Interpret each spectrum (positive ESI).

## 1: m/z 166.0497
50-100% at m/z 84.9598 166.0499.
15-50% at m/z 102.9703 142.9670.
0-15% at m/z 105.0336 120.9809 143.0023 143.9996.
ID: Ion formula probably C8H8NO3+. This scan alone may not settle the call. Much of the strong signal is not assigned to this ion. Retention 18 s.

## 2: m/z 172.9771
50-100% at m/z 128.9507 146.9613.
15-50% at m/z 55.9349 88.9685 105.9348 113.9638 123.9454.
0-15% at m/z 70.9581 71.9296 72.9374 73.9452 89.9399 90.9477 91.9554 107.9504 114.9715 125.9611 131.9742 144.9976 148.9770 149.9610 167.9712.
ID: Reads as inorganic or metal-containing ion. (p = 0.80). Retention 19 s.

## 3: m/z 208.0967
50-100% at m/z 208.0969 [precursor].
15-50% at m/z 149.0959 [C10H13O+ (CHNO2 lost)] 176.0703 [C10H10NO2+ (CH4O lost)].
0-15% at m/z 55.0184 [C3H3O+ (C8H11NO2 lost)] 59.0496 [C3H7O+ (C8H7NO2 lost)] 71.0495 [C4H7O+ (C7H7NO2 lost)] 93.0698 [C7H9+ (C4H5NO3 lost)] 95.0490 [C6H7O+ (C5H7NO2 lost)] 95.0855 [C7H11+ (C4H3NO3 lost)] 97.0649 [C6H9O+ (C5H5NO2 lost)] 99.0441 [C5H7O2+ (C6H7NO lost)] 99.0803 [C6H11O+ (C5H3NO2 lost)] 105.0341 [C7H5O+ (C4H9NO2 lost)] 105.0700 [C8H9+ (C3H5NO3 lost)] 107.0856 [C8H11+ (C3H3NO3 lost)] 109.0648 [C7H9O+ (C4H5NO2 lost)] 109.1012 [C8H13+ (C3HNO3 lost)] 119.0856 [C9H11+ (C2H3NO3 lost)] 121.0647 [C8H9O+ (C3H5NO2 lost)] 121.1011 [C9H13+ (C2HNO3 lost)] 123.0805 [C8H11O+ (C3H3NO2 lost)] 133.1012 [C10H13+ (CHNO3 lost)] 135.0803 [C9H11O+ (C2H3NO2 lost)] 145.1010 147.1161 149.0597 [C9H9O2+ (C2H5NO lost)] 149.0852 151.0755 [C9H11O2+ (C2H3NO lost)] 151.1119 153.0904 [C9H13O2+ (C2HNO lost)] 173.1326 177.0548 [C10H9O3+ (CH5N lost)] 184.9691 190.1077 191.0708 [C11H11O3+ (NH3 lost)] 191.1078.
ID: C11H14NO3+; most likely C11H13NO3 as [M+H]+. No structure assigned. (p = 0.77). Retention 20 s.

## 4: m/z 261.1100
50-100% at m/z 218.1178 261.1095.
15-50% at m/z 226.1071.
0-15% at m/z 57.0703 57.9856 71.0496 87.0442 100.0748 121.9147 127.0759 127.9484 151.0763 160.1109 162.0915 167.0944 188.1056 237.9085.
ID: Composition C13H18NaO4+; not identified further. Another ion of the same compound would help confirm this. Retention 20 s.

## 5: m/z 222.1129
50-100% at m/z 222.1127 [precursor].
15-50% at m/z 90.9767.
0-15% at m/z 58.0656 [C3H8N+ (C9H8O3 lost)] 59.0494 [C3H7O+ (C9H9NO2 lost)] 71.0498 [C4H7O+ (C8H9NO2 lost)] 81.0700 [C6H9+ (C6H7NO3 lost)] 85.0650 [C5H9O+ (C7H7NO2 lost)] 87.0441 [C4H7O2+ (C8H9NO lost)] 91.0542 [C7H7+ (C5H9NO3 lost)] 93.0700 [C7H9+ (C5H7NO3 lost)] 94.8938 95.0492 [C6H7O+ (C6H9NO2 lost)] 95.0851 [C7H11+ (C5H5NO3 lost)] 99.0441 [C5H7O2+ (C7H9NO lost)] 109.0650 [C7H9O+ (C5H7NO2 lost)] 119.0491 [C8H7O+ (C4H9NO2 lost)] 119.0854 [C9H11+ (C3H5NO3 lost)] 121.0653 [C8H9O+ (C4H7NO2 lost)] 131.0853 [C10H11+ (C2H5NO3 lost)] 135.0801 [C9H11O+ (C3H5NO2 lost)] 137.0596 [C8H9O2+ (C4H7NO lost)] 163.0753 [C10H11O2+ (C2H5NO lost)] 163.1119 [C11H15O+ (CHNO2 lost)] 173.0931 174.9911 177.1279 178.1230 [C11H16NO+ (CO2 lost)] 183.9121 192.9645 199.9968 201.9225 205.1218.
ID: C12H16NO3+; most likely C12H15NO3 as [M+H]+. No structure assigned. (p = 0.85). Retention 21 s.

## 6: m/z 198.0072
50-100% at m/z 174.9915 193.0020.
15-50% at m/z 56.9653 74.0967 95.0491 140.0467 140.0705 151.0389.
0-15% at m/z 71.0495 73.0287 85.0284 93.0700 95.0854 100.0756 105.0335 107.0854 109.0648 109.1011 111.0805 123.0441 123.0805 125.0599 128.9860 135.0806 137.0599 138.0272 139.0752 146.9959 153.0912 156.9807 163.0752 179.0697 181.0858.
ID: Reads as metal adduct ion. (p = 0.57). Retention 22 s.

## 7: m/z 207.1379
50-100% at m/z 149.0963 [C10H13O+ (C3H6O lost)].
15-50% at m/z 147.1171 [C11H15+ (C2H4O2 lost)] 149.0600 [C9H9O2+ (C4H10 lost)] 178.1227 184.9692 189.1275 [C13H17O+ (H2O lost)] 207.1379 [precursor].
0-15% at m/z 51.9161 55.0183 [C3H3O+ (C10H16O lost)] 55.0547 [C4H7+ (C9H12O2 lost)] 58.0656 84.9597 93.0696 [C7H9+ (C6H10O2 lost)] 95.0853 [C7H11+ (C6H8O2 lost)] 97.0645 [C6H9O+ (C7H10O lost)] 105.0332 [C7H5O+ (C6H14O lost)] 105.0702 [C8H9+ (C5H10O2 lost)] 107.0857 [C8H11+ (C5H8O2 lost)] 115.0754 [C6H11O2+ (C7H8 lost)] 119.0850 [C9H11+ (C4H8O2 lost)] 121.0664 123.0802 [C8H11O+ (C5H8O lost)] 162.0916 166.0503 174.9859 176.0706 179.0144 180.0664 189.0913 190.1076 197.0131.
ID: C13H19O2+; most likely C13H18O2 as [M+H]+. No structure assigned. (p = 0.82). Retention 22 s.

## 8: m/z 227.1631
50-100% at m/z 109.1013 [C8H13+ (C5H10O3 lost)] 123.0804 [C8H11O+ (C5H12O2 lost)] 144.9974 151.1118 [C10H15O+ (C3H8O2 lost)] 199.0077 209.1536 [C13H21O2+ (H2O lost)].
15-50% at m/z 71.0494 [C4H7O+ (C9H16O2 lost)] 93.0696 [C7H9+ (C6H14O3 lost)] 95.0853 [C7H11+ (C6H12O3 lost)] 99.0440 [C5H7O2+ (C8H16O lost)] 100.1125 107.0854 [C8H11+ (C5H12O3 lost)] 121.1013 [C9H13+ (C4H10O3 lost)] 125.0960 [C8H13O+ (C5H10O2 lost)] 127.1116 [C8H15O+ (C5H8O2 lost)] 130.9818 135.0804 149.0598 155.0700 [C8H11O3+ (C5H12 lost)] 167.0705 173.1325 [C13H17+ (3 H2O lost)] 178.0860 181.0493 181.1218 [C11H17O2+ (C2H6O lost)] 191.1434 [C13H19O+ (2 H2O lost)].
0-15% at m/z 55.0546 [C4H7+ (C9H16O3 lost)] 69.0340 [C4H5O+ (C9H18O2 lost)] 73.0287 [C3H5O2+ (C10H18O lost)] 90.9766 99.0804 [C6H11O+ (C7H12O2 lost)] 121.0646 [C8H9O+ (C5H14O2 lost)] 149.0962 [C10H13O+ (C3H10O2 lost)] 163.1121 [C11H15O+ (C2H8O2 lost)] 167.1064 [C10H15O2+ (C3H8O lost)] 170.0814 180.9971.
ID: C13H23O3+; most likely C13H22O3 as [M+H]+. No structure assigned. (p = 0.93). Retention 22 s.

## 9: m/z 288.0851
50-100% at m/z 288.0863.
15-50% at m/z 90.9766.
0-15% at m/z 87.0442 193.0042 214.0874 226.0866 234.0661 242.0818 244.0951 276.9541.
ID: Precursor loses CO2 to 244.0951. Fragments with one fitting formula: 87.0442 C4H7O2+. No confident formula. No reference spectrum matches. Retention 22 s.

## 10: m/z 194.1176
50-100% at m/z 194.1176 [precursor].
15-50% at m/z 135.0441 [C8H7O2+ (C3H9N lost)].
0-15% at m/z 58.0656 [C3H8N+ (C8H8O2 lost)] 59.0496 [C3H7O+ (C8H9NO lost)] 89.0597 107.0490 [C7H7O+ (C4H9NO lost)] 136.0473 138.0661 170.9730.
ID: Tentatively (4-carboxyphenyl)methyl-trimethylazanium, C[N+](C)(C)Cc1ccc(C(=O)O)cc1 or a related isomer (C11H16NO2, [M]+). (p = 0.51). Retention 23 s.
Ranked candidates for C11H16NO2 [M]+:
(4-carboxyphenyl)methyl-trimethylazanium, C[N+](C)(C)Cc1ccc(C(=O)O)cc1: 38%
(3-carboxyphenyl)methyl-trimethylazanium, C[N+](C)(C)Cc1cccc(C(=O)O)c1: 6%
something else: 56%

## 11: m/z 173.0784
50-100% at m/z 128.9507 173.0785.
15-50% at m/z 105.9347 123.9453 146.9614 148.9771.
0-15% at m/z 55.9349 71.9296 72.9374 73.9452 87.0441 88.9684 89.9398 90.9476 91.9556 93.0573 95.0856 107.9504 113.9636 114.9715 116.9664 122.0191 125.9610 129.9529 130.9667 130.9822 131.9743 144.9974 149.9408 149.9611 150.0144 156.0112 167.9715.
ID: Ion formula probably C6H14NaO4+. This scan alone may not settle the call. Much of the strong signal is not assigned to this ion. Retention 24 s.

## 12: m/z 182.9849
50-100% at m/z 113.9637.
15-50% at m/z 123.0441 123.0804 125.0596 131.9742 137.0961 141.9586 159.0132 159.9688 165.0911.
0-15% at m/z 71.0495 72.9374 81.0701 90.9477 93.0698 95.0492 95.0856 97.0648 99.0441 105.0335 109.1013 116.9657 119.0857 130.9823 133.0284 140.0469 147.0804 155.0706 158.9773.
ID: Likely iron adduct ion: FeC5H7N2O2+. (p = 0.93). Retention 25 s.

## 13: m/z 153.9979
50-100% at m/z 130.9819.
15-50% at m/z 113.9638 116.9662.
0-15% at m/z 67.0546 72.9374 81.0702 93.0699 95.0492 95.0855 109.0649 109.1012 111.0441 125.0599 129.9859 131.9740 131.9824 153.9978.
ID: Reads as inorganic or metal-containing ion. This scan alone may not settle the call. (p = 0.78). Retention 26 s.

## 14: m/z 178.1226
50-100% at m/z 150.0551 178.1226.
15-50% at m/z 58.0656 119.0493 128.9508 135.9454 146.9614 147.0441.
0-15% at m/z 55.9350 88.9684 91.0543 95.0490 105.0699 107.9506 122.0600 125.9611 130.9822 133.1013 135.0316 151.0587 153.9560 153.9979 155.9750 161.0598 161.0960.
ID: C11H16NO+; most likely C11H15NO as [M+H]+. No structure assigned. Much of the strong signal is not assigned to this ion. Retention 28 s.

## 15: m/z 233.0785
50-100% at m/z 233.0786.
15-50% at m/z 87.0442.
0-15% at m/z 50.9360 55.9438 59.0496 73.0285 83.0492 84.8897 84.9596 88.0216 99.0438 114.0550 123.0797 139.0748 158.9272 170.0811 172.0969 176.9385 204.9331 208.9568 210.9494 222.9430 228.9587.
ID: Reads as inorganic or metal-containing ion. This scan alone may not settle the call. (p = 0.78). Retention 29 s.

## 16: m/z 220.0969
50-100% at m/z 220.0970 [precursor].
15-50% at m/z 192.1019 [C11H14NO2+ (CO lost)].
0-15% at m/z 84.9599 87.0443 [C4H7O2+ (C8H7NO lost)] 90.9767 161.0968 [C11H13O+ (CHNO2 lost)] 178.0858 [C10H12NO2+ (C2H2O lost)] 193.1049.
ID: Ion formula probably C12H14NO3+. (p = 0.83). Retention 30 s.

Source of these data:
Organism or sample type: Homo sapiens
Instrument: Q Exactive
Study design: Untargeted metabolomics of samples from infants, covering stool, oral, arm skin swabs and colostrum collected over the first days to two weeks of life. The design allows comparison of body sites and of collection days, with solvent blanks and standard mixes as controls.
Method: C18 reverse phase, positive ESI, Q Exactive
Extract: ethanol-water (9:1)
Run type: standard
Tags: SEED, untargeted metabolomics, fecal
